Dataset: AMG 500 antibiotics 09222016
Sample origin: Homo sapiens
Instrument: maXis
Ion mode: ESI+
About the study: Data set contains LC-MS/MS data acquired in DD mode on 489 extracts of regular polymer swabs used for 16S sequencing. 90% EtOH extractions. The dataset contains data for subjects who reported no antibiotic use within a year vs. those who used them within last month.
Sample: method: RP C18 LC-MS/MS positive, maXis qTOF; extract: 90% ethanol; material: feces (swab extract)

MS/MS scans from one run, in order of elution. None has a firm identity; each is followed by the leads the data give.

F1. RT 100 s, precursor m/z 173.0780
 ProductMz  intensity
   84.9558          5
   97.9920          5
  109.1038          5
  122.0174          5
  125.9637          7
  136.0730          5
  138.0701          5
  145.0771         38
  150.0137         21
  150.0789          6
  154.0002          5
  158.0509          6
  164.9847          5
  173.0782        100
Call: Composition C6H14NaO4+; not identified further. This ion alone may not settle the call.

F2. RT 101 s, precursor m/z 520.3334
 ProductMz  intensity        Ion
   87.0436         28  C4H7O2+
   89.0595         82  C4H9O2+
  103.0382         24  C4H7O3+
  107.0704         23 C4H11O3+
  133.0864         97 C6H13O3+
  177.1086         39
  221.1359         18 C10H21O5+
  371.2236         16 C16H35O9+ (C6H15NO3 lost)
  415.2541         17 C18H39O10+ (C4H11NO2 lost)
  503.3080        100
  505.3282         13
  517.2302         46
  518.2228         16
  520.3330         57 C22H50NO12+ (precursor)
Call: Composition C22H50NO12+; not identified further.

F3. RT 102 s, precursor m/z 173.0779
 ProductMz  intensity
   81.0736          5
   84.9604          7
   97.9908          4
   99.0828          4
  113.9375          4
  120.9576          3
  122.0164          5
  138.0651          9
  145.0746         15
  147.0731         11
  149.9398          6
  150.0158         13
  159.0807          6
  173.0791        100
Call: Best ion formula, uncertain: C6H14NaO4+. This ion alone may not settle the call.

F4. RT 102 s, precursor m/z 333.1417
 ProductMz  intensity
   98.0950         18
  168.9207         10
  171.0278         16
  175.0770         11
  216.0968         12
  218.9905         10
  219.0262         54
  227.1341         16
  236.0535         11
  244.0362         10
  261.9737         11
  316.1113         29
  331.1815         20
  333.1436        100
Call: Small ions: 98.0950 C6H12N+.

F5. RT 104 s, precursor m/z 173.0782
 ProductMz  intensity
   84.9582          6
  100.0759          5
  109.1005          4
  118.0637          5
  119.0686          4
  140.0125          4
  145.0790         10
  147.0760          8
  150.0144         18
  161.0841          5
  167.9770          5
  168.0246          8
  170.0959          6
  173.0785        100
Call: Composition C6H14NaO4+; not identified further. This ion alone may not settle the call.

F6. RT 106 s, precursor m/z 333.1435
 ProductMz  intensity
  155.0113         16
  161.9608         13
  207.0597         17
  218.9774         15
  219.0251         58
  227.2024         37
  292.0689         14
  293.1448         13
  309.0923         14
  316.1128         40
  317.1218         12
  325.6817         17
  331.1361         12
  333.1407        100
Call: [M+H]+ of C15H19F3N2O3; best candidate, uncertain: Flecainide meta-O-dealkylated, O=C(NCC1CCCCN1)c1cc(O)ccc1OCC(F)(F)F.

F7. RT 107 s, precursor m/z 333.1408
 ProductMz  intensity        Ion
   89.0194         10  C4H3F2+
  105.0611          8
  127.0164         11
  136.0147          8 C7H4O3+•
  142.9986          9
  154.0267          9
  155.0173         16
  192.0700         14
  199.1336         11 C14H17N+•
  219.0267         42 C9H6F3O3+ (C6H14N2 lost)
  248.0718         11
  316.1203         14
  331.2119         14
  333.1390        100 C15H20F3N2O3+ (precursor)
Call: [M+H]+ of C15H19F3N2O3; a weak lead is Flecainide meta-O-dealkylated, O=C(NCC1CCCCN1)c1cc(O)ccc1OCC(F)(F)F or something close to it. This scan alone may not settle the call.
Candidates for C15H19F3N2O3 [M+H]+, with the chance of each: Flecainide meta-O-dealkylated, O=C(NCC1CCCCN1)c1cc(O)ccc1OCC(F)(F)F: 0.32; other: 0.68

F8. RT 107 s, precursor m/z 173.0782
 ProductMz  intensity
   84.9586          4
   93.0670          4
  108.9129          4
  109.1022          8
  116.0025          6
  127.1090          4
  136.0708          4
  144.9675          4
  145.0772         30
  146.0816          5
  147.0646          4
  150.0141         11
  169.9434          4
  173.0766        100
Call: Best ion formula, uncertain: C6H14NaO4+. This ion alone may not settle the call.

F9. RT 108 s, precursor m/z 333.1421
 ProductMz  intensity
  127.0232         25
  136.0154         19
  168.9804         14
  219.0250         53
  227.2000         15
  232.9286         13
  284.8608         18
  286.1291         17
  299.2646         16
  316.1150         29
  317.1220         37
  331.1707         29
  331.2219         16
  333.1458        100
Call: Mass differences fit NH3 to 316.1150.

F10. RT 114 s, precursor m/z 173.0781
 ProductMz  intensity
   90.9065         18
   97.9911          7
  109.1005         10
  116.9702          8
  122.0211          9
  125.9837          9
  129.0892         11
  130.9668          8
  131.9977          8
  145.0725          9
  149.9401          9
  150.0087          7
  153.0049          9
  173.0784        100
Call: Best ion formula, uncertain: C6H14NaO4+. This spectrum alone may not be enough to confirm it.

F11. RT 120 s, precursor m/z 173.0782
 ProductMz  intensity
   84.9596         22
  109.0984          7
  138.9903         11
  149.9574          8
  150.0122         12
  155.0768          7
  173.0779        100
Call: Reads as inorganic or metal-containing ion. This scan alone may not settle the call.

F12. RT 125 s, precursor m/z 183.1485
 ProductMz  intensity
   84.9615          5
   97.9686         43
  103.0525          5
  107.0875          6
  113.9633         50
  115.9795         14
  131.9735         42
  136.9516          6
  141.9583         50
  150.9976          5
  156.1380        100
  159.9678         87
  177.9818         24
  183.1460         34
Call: Ion C10H19N2O+, likely [M+H]+ of C10H18N2O; structure open. Some main peaks are unassigned, so the spectrum may be mixed.

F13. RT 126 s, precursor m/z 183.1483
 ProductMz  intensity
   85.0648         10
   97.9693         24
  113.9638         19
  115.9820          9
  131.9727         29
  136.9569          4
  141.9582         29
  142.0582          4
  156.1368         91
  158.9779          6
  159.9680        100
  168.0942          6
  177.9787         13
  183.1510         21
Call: Ion C10H19N2O+, likely [M+H]+ of C10H18N2O; structure open. Some main peaks are unassigned, so the spectrum may be mixed.

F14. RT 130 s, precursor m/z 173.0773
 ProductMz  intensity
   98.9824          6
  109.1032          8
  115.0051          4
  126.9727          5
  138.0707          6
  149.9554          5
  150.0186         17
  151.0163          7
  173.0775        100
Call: Best ion formula, uncertain: C6H14NaO4+. This ion alone may not settle the call.

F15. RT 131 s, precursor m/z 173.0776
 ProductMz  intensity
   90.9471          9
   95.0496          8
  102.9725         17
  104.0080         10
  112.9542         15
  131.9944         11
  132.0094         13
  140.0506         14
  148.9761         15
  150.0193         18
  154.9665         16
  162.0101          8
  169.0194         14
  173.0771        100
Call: Best ion formula, uncertain: C6H14NaO4+. This ion alone may not settle the call. Some main peaks are unassigned, so the spectrum may be mixed.

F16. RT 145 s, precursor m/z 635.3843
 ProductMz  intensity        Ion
   87.0435          9  C4H7O2+
   89.0594         80 C4H9O2+ (piece *CCOCCO)
  103.0368          7
  107.0714          6
  131.0709          9
  133.0854        100 C6H13O3+ (piece *CCOCCOCCO)
  175.0972          5
  177.1114         51 C8H17O4+ (piece *CCOCCOCCOCCO)
  219.1225          4
  221.1392         10
  265.1629          4
  459.2782          5 C20H43O11+ (piece *OCCOCCOCCOCCOCCOCCOCCOCCOCCOCCO)
  632.3369          5
  635.3860         13 C28H59O15+ (precursor)
Call: [M+H]+ of C28H58O15, probably HO-PEG14-OH, OCCOCCOCCOCCOCCOCCOCCOCCOCCOCCOCCOCCOCCOCCO. Likely class: Organooxygen compounds.
Candidates for C28H58O15 [M+H]+, with the chance of each: HO-PEG14-OH, OCCOCCOCCOCCOCCOCCOCCOCCOCCOCCOCCOCCOCCOCCO: 0.79; other: 0.21

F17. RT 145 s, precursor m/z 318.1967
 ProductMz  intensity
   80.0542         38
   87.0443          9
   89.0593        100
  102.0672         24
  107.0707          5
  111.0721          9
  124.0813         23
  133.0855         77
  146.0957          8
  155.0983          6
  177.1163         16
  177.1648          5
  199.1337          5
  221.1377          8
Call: Small ions: 146.0957 C10H12N+, 89.0593 C4H9O2+, 87.0443 C4H7O2+.

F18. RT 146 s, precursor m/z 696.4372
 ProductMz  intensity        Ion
   87.0436         11  C4H7O2+
   89.0596         93 C4H9O2+ (piece *CCOCCO)
  103.0396         11  C4H7O3+
  131.0699         10 C6H11O3+
  133.0850         94 C6H13O3+ (piece *CCOCCOCCO)
  177.1122         54 C8H17O4+ (piece *CCOCCOCCOCCO)
  221.1384         19 C10H21O5+ (piece *CCOCCOCCOCCOCCO)
  265.1649          7 C12H25O6+ (piece *CCOCCOCCOCCOCCOCCO)
  309.1878         11 C14H29O7+ (piece *CCOCCOCCOCCOCCOCCOCCO)
  327.2043          7
  397.2445          9
  679.4118         87 C30H63O16+ (NH3 lost)
  680.4163         29
  696.4373        100 C30H66NO16+ (precursor)
Call: [M+NH4]+ of C30H62O16, probably HO-PEG15-OH, OCCOCCOCCOCCOCCOCCOCCOCCOCCOCCOCCOCCOCCOCCOCCO. Likely class: Organooxygen compounds.
Candidates for C30H62O16 [M+NH4]+, with the chance of each: HO-PEG15-OH, OCCOCCOCCOCCOCCOCCOCCOCCOCCOCCOCCOCCOCCOCCOCCO: 0.75; other: 0.25

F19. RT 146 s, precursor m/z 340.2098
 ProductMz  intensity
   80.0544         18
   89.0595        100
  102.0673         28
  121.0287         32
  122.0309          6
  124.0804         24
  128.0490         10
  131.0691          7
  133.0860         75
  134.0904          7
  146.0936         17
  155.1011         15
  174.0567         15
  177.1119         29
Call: Small ions: 133.0860 C6H13O3+, 128.0490 C9H6N+, 89.0595 C4H9O2+. Formula candidates: C18H30NO5+ (59% of fragment height).

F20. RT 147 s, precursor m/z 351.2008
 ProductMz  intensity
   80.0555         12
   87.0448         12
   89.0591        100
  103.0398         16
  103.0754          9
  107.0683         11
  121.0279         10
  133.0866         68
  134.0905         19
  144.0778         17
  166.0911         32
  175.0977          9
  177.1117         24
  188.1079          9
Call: Best ion formula, uncertain: C16H31O8+. This scan alone may not settle the call.

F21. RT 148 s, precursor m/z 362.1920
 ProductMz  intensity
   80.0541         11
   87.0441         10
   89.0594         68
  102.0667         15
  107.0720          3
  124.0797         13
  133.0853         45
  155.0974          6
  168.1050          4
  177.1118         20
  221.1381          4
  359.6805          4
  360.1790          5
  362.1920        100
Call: Small ions: 89.0594 C4H9O2+, 87.0441 C4H7O2+. Formula candidates: C15H28N3O7+ (64% of fragment height).

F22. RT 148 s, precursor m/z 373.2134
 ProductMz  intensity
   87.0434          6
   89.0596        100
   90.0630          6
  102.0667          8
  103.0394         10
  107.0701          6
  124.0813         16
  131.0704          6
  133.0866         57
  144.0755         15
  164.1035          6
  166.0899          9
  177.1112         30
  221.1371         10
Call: Likely magnesium adduct ion: MgC17H35NO4S+.

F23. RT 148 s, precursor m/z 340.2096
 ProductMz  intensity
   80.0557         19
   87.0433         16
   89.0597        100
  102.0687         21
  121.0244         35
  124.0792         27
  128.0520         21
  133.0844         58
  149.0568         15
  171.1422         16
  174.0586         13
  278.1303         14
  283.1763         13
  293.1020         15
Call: Small ions: 89.0597 C4H9O2+, 87.0433 C4H7O2+.

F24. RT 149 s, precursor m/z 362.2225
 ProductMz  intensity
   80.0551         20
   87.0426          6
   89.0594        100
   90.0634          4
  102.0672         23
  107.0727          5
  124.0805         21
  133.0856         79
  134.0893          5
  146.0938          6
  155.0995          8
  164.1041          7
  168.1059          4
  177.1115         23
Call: Small ions: 89.0594 C4H9O2+, 87.0426 C4H7O2+.

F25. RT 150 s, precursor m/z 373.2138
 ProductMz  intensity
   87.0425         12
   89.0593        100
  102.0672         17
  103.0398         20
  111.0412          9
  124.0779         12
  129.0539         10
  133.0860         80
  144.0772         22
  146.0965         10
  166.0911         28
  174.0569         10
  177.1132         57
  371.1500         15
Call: Small ions: 146.0965 C10H12N+, 133.0860 C6H13O3+, 89.0593 C4H9O2+.

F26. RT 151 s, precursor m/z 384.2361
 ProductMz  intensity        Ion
   80.0551         11
   87.0429         18  C4H7O2+
   89.0593        100  C4H9O2+
   90.0621          7
  102.0674         19
  103.0378          5  C4H7O3+
  107.0717         12  C7H9N+•
  111.0736          7
  124.0804         18
  131.0696          8 C6H11O3+
  133.0854         89 C6H13O3+
  146.0968          7 C10H12N+
  177.1115         20 C8H17O4+
  221.1343          6
Call: Ion C20H34NO6+, likely [M+H]+ of C20H33NO6; structure open. This scan alone may not settle the call.

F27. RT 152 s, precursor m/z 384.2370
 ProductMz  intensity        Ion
   80.0523         30
   87.0439         12  C4H7O2+
   89.0593         96  C4H9O2+
   90.0611          9
  102.0670         53
  107.0708         21 C4H11O3+
  109.0047          9
  111.0953          9
  124.0787         23
  133.0857        100 C6H13O3+
  155.0720          9
  160.0432         17
  177.1119         61 C8H17O4+
  221.1389         25 C10H21O5+ (C10H13NO lost)
Call: Best ion formula, uncertain: C20H34NO6+.

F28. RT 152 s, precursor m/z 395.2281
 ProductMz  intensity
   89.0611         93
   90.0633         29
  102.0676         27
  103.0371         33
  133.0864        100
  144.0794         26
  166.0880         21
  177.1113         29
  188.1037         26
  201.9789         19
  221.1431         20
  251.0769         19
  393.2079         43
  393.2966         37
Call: Best ion formula, uncertain: C18H35O9+. This scan alone may not settle the call.

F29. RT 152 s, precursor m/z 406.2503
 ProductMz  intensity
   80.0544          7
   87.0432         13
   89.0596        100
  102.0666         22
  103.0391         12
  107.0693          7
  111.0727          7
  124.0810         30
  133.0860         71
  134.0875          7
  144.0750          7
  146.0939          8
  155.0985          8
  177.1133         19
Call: Small ions: 133.0860 C6H13O3+, 107.0693 C4H11O3+, 103.0391 C4H7O3+, 89.0596 C4H9O2+, 87.0432 C4H7O2+.
